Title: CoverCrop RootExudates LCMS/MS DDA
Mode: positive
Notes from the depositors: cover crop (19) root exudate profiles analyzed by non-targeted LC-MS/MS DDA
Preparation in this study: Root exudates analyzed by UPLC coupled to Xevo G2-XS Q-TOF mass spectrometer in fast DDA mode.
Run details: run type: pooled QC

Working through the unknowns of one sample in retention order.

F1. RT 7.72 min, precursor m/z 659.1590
149.0147;61
149.0293;178
207.0677;169
247.0569;101 C11H12NaO5+
247.0686;49
265.1025;427
265.1151;724
287.0884;62 C14H16NaO5+
305.0959;58
305.1066;99 C9H21O11+
385.1995;44
435.1084;412
435.1259;88
436.1072;107
440.2532;51
453.1147;1000
454.1190;93
511.1582;597
512.1792;48
Ion formula probably C29H32NaO16+.

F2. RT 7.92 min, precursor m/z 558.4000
59.0500;145 C3H7O+
99.0839;54
101.0978;36
115.0724;35
115.0828;54
117.0915;1000 C6H13O2+
117.1018;140
157.1169;24
162.9051;43
175.1326;524 C9H19O3+
175.1408;134
176.1351;33
195.1541;36
227.0634;26
233.1740;226 C12H25O4+
233.1870;84
234.1818;31
241.1625;25
267.1318;33
281.1136;44
291.1682;28
291.2141;48 C15H31O5+
309.2196;47
309.2320;28
382.1893;26
397.2054;25
398.2960;26
403.2099;35
417.0523;33
454.1705;28
477.1974;26
523.2148;33
529.2425;31
541.4125;57
550.7719;25
558.3936;53 precursor
Ion formula probably C30H56NO8+.

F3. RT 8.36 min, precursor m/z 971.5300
97.0364;59
129.0523;79
135.1174;96 C10H15+
163.0576;86
193.0110;55
287.0817;110
345.8695;57
405.3506;75 C30H45+
406.3582;175
423.3644;1000 C30H47O+
424.3582;212
424.3772;88
439.3548;124 C30H47O2+
451.3466;130
452.3570;71
469.3582;247
469.3777;657
470.3830;187
581.3726;111 C32H53O9+
581.3913;195 C29H57O11+
599.3871;143
600.4086;57
645.3884;163 C33H57O12+
663.4193;261 C30H63O15+
692.8978;79
706.7430;84
765.7236;55
776.4852;71
779.5672;65
816.4038;71
819.7800;77
825.4657;367 C43H69O15+
928.2554;63
931.2070;57
951.7855;57
952.8246;63
C49H79O19+; most likely C49H78O19 as [M+H]+. No structure assigned. A better scan would help confirm this.

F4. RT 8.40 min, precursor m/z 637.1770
149.0235;354 C8H5O3+
189.0543;52 C11H9O3+
207.0653;1000 C11H11O4+
208.0700;68
247.0956;40 C14H15O4+
265.1071;506 C14H17O5+
266.1092;38
297.0419;35
355.0814;148 C19H15O7+
413.1223;314 C22H21O8+
414.1284;65
471.1650;144 C25H27O9+
561.1379;82
562.1448;25
619.1789;171
619.1968;74
620.1859;74
Ion formula probably C29H33O16+.

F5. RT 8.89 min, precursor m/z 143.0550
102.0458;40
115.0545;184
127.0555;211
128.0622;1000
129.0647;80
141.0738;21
Ion formula probably C4H7N4O2+. Much of the strong signal is not assigned to this ion.

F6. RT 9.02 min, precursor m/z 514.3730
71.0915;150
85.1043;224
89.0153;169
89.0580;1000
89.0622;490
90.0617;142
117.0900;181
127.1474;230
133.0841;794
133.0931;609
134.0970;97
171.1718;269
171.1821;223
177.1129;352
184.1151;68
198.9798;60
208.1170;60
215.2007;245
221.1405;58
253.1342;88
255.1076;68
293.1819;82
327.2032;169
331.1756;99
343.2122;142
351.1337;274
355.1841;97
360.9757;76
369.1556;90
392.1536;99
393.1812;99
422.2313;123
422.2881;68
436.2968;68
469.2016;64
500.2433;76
Ion formula probably C28H52NO7+. Much of the strong signal is not assigned to this ion.

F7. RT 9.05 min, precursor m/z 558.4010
71.0825;48
71.0873;68
76.0068;32
85.0642;34
89.0594;428
89.0648;254
100.1138;33
117.0893;54
127.1464;114
131.0683;39
133.0871;1000
134.0883;54
171.1697;64
171.1792;80
177.1111;162
177.1288;46 C12H17O+
215.2031;167
221.1419;66
259.2019;39
259.2249;63 C15H31O3+
260.2457;56
265.1778;30
289.1665;38
296.3023;28
350.1767;51
353.2232;50
376.1333;43
390.2241;36
394.3194;31
398.1648;39
415.2477;59
476.7520;50
514.2842;35
541.3303;36
541.3712;49 C30H53O8+
541.3889;68
Ion formula probably C30H56NO8+.

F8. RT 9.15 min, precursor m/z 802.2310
149.0243;95 C8H5O3+
207.0660;1000 C11H11O4+
208.0680;51
208.0779;60
355.0858;105 C12H19O12+
413.1233;996 C22H21O8+
414.1280;206
561.1353;65 C30H25O11+
562.1534;24
619.1805;389
620.1854;174
767.1971;239 C41H35O15+
768.2098;115
C41H40NO16+; most likely C41H36O16 as [M+NH4]+. No structure assigned. Likely class: Carboxylic acids and derivatives.
